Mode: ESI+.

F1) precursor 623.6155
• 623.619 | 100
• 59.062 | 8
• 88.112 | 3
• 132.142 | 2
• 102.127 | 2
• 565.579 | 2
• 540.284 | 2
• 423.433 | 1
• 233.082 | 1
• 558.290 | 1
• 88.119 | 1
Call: By mass alone: 102.127 C6H16N+, 88.112 C5H14N+. No confident formula. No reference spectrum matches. Observed at 7.7 min.

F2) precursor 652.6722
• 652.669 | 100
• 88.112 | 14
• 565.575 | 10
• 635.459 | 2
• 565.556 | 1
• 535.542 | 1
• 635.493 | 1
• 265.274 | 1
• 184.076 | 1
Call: By mass alone: 88.112 C5H14N+. Candidate ion formulas, none certain: C46H86N+ (69% of fragment height). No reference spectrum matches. Observed at 7.7 min.

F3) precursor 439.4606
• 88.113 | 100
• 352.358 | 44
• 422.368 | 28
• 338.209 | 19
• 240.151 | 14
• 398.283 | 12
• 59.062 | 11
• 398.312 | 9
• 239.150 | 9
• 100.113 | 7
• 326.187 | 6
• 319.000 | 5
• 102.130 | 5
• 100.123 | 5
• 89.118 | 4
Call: By mass alone: 100.113 C6H14N+, 88.113 C5H14N+. Candidate ion formulas, none certain: C28H59N2O+ (45% of fragment height). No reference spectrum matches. Observed at 7.8 min.

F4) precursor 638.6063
• 638.608 | 100 <precursor>
• 311.296 | 14 <C20H39O2+>
• 283.265 | 11 <C18H35O2+>
• 603.507 | 5
• 636.568 | 2
• 184.065 | 2
• 413.267 | 2
• 365.216 | 1
• 311.322 | 1
• 282.294 | 1
• 283.288 | 1
• 102.127 | 1 <C6H16N+>
Call: Ion formula probably C40H80NO4+. Likely class: Fatty Acyls. This scan alone may not settle the call. Observed at 7.8 min.

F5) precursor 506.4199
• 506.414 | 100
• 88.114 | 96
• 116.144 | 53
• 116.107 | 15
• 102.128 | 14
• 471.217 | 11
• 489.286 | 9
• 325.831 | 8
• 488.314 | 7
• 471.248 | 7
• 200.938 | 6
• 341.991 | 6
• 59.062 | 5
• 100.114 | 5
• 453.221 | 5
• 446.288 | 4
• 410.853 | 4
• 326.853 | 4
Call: By mass alone: 116.144 C7H18N+, 102.128 C6H16N+, 100.114 C6H14N+, 88.114 C5H14N+. Candidate ion formulas, none certain: C31H56NO4+ (43% of fragment height). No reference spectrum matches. Observed at 7.9 min.

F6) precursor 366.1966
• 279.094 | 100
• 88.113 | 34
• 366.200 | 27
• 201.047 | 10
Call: By mass alone: 88.113 C5H14N+. Candidate ion formulas, none certain: C24H29ClN+ (85% of fragment height). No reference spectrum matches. Observed at 8.1 min.

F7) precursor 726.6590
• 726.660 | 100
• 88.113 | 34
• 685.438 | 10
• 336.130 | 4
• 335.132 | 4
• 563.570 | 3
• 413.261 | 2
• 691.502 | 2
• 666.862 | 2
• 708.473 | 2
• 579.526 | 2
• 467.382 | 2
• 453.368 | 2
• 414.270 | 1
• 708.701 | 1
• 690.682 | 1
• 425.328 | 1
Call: Ion formula C44H88NO6+; adduct and structure open. This scan alone may not settle the call. Observed at 8.7 min.

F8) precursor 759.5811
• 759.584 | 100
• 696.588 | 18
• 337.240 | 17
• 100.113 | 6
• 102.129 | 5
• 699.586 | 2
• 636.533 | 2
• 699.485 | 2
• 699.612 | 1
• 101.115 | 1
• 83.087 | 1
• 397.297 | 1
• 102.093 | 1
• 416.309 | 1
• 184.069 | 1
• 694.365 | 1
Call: By mass alone: 102.129 C6H16N+, 100.113 C6H14N+. No confident formula. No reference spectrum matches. Observed at 9.3 min.

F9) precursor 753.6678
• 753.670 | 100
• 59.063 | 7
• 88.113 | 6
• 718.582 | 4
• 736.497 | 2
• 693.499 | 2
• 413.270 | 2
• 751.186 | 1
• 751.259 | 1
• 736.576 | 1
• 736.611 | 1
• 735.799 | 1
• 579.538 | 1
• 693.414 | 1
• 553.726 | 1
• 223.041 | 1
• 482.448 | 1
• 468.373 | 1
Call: Ion formula C45H89N2O6+; adduct and structure open. Another ion of the same compound would help confirm this. Observed at 9.5 min.

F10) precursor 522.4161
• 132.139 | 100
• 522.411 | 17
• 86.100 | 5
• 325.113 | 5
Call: By mass alone: 132.139 C7H18NO+. Candidate ion formulas, none certain: C31H56NO5+ (62% of fragment height). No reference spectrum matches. Observed at 9.6 min.

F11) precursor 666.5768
• 666.581 | 100 <precursor>
• 649.555 | 25 <C44H73O3+ (loss of NH3)>
• 429.337 | 8 <C28H45O3+>
• 631.537 | 8
• 389.307 | 5 <C25H41O3+>
• 457.369 | 5 <C30H49O3+>
• 153.091 | 4 <C9H13O2+>
• 219.134 | 4
• 191.179 | 3 <C14H23+>
• 191.105 | 3 <C12H15O2+>
• 443.348 | 3
• 205.122 | 3 <C13H17O2+>
• 187.114 | 3 <C13H15O+>
• 135.082 | 3 <C9H11O+>
• 403.320 | 2 <C26H43O3+>
• 184.074 | 2 <C12H10NO+>
• 237.221 | 2 <C16H29O+>
• 201.129 | 2 <C14H17O+>
Call: Likely formula C44H72O3 ([M+NH4]+, ion C44H76NO3+). Observed at 9.8 min.
Chance of each structure for C44H72O3 [M+NH4]+: CCCCCCCCCCCCCCCC(=O)Oc1cc2c(c(C)c1C)OC(C)(CCC=C(C)CCC=C(C)CCC=C(C)C)CC2 (in silico): 18%; other: 82%

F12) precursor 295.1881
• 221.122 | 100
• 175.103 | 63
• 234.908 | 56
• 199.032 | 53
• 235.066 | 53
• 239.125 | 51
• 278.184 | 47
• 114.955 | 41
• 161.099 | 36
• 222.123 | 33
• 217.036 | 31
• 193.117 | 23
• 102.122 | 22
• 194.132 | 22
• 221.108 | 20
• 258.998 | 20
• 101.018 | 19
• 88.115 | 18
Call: Neutral losses: C4H8 to 239.125. No confident formula. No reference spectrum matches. Observed at 10.2 min.

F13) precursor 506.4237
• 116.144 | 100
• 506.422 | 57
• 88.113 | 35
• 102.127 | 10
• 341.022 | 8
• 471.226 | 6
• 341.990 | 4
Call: By mass alone: 116.144 C7H18N+, 102.127 C6H16N+, 88.113 C5H14N+. Candidate ion formulas, none certain: C31H56NO4+ (52% of fragment height). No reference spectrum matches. Observed at 10.5 min.

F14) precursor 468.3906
• 468.389 | 100 <precursor>
• 283.175 | 50 <C12H27O7+ (loss of C12H27N)>
• 451.362 | 16 <C24H51O7+ (loss of NH3)>
• 88.113 | 8
• 133.086 | 7
• 89.061 | 5
• 177.113 | 5
• 408.126 | 3
• 263.005 | 2
• 408.167 | 2
• 415.308 | 2
• 433.333 | 2
Call: Tentatively Hexaethylene glycol monododecyl ether, CCCCCCCCCCCCOCCOCCOCCOCCOCCOCCO or a related isomer (C24H50O7, [M+NH4]+). Likely class: Organooxygen compounds. Observed at 11.3 min.
Chance of each structure for C24H50O7 [M+NH4]+: Hexaethylene glycol monododecyl ether, CCCCCCCCCCCCOCCOCCOCCOCCOCCOCCO: 27%; CCCCCCCCCCC(C)OCCOCCOCCOCCOCCOCCO (in silico): 4%; CCCCCCCC(CCCC)OCCOCCOCCOCCOCCOCCO: 3%; other: 66%

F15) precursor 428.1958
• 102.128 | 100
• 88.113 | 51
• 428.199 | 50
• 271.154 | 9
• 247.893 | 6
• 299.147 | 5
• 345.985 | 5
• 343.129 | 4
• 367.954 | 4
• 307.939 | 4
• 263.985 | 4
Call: By mass alone: 102.128 C6H16N+, 88.113 C5H14N+. Candidate ion formulas, none certain: C26H26N3O3+ (48% of fragment height). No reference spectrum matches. Observed at 11.4 min.

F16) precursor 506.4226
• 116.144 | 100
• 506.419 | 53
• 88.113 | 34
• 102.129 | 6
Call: By mass alone: 116.144 C7H18N+, 102.129 C6H16N+, 88.113 C5H14N+. Candidate ion formulas, none certain: C31H56NO4+ (88% of fragment height); C28H60NO4S+ (88% of fragment height). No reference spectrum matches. Observed at 11.6 min.

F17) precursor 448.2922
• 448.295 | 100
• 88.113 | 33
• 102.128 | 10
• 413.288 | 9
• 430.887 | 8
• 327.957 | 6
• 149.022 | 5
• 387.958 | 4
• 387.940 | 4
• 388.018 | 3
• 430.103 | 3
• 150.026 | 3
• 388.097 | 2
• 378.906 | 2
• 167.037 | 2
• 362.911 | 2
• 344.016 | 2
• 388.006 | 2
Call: By mass alone: 102.128 C6H16N+, 88.113 C5H14N+. No confident formula. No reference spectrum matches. Observed at 11.7 min.

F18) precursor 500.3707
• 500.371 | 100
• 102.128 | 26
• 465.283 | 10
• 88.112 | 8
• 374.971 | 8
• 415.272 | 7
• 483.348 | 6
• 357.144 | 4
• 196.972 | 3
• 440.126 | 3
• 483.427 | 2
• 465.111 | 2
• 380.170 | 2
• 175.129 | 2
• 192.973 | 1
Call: Neutral losses: NH3 to 483.348. By mass alone: 102.128 C6H16N+, 88.112 C5H14N+. No confident formula. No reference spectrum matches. Observed at 11.9 min.

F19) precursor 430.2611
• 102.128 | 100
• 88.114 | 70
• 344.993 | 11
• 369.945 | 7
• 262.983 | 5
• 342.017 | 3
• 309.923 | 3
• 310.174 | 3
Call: By mass alone: 102.128 C6H16N+, 88.114 C5H14N+. Candidate ion formulas, none certain: C22H40NO5S+ (57% of fragment height); C25H36NO5+ (54% of fragment height). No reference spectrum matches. Observed at 12.2 min.

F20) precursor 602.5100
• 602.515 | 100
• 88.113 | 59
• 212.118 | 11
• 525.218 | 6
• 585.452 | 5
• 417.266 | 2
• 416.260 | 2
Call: By mass alone: 88.113 C5H14N+. Candidate ion formulas, none certain: C38H68NO4+ (53% of fragment height). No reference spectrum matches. Observed at 12.5 min.

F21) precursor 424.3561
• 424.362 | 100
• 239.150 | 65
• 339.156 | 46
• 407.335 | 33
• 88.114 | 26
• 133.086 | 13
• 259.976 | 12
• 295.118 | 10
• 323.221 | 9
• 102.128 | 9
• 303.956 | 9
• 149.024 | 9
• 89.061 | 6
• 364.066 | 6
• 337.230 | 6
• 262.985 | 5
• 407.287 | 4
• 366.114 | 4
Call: By mass alone: 102.128 C6H16N+, 89.061 C4H9O2+, 88.114 C5H14N+. No confident formula. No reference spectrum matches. Observed at 12.5 min.

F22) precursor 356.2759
• 356.279 | 100 <precursor>
• 227.129 | 79 <C12H19O4+ (loss of C8H19N)>
• 88.114 | 40 <C5H14N+>
• 260.933 | 20
• 121.066 | 15 <C8H9O+>
• 102.128 | 15 <C6H16N+>
• 295.955 | 14
• 242.926 | 13
• 165.091 | 13 <C10H13O2+ (loss of C10H25NO2)>
• 253.146 | 11
• 339.247 | 9
• 209.120 | 5
• 233.154 | 5
• 278.946 | 5
• 57.072 | 4
• 296.196 | 4
• 89.062 | 4
• 133.087 | 4
Call: Ion formula probably C20H38NO4+. Observed at 12.7 min.

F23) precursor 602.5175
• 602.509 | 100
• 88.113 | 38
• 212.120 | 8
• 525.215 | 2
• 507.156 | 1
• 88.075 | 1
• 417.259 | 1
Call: By mass alone: 88.113 C5H14N+. Candidate ion formulas, none certain: C38H68NO4+ (55% of fragment height). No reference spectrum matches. Observed at 12.8 min.

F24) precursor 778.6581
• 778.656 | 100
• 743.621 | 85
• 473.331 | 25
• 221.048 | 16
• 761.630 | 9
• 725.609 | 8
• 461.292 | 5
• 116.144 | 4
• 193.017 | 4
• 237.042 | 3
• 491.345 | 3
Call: Neutral losses: NH3 to 761.630, H2O + NH3 to 743.621. By mass alone: 116.144 C7H18N+. No confident formula. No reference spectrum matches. Observed at 13.1 min.

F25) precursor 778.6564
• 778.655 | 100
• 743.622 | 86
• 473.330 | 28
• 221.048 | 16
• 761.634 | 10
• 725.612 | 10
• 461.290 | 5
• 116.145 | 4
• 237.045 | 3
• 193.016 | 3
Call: Neutral losses: NH3 to 761.634, H2O + NH3 to 743.622. By mass alone: 116.145 C7H18N+. No confident formula. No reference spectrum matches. Observed at 13.7 min.

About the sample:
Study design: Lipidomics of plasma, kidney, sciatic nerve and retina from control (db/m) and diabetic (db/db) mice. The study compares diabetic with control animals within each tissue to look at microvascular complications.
This injection: run type: standard; material: lipid standards
Dataset: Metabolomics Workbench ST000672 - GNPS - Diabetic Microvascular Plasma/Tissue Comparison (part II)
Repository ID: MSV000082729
